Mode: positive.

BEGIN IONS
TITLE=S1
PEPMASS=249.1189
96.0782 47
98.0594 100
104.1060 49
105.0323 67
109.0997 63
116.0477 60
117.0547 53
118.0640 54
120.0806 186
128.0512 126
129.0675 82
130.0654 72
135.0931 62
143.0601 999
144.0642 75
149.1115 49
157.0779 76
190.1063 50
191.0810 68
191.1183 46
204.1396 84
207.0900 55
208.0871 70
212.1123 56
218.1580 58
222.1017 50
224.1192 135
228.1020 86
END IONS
Tentative formulas, best first: C13H17N2O3+ 0.08. Eluted at 7.2 min.

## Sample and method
Organism or sample type: Photorhabdus or Xenorhabdus
MS platform: impact
Study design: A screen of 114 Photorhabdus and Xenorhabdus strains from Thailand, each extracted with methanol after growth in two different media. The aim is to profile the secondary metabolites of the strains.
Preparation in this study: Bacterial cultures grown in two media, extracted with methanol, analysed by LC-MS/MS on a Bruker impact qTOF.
Extract: methanol
Method: Bruker impact qTOF LC-MS/MS
Material: bacterial culture extract
Project: PhotoXeno Thai screen
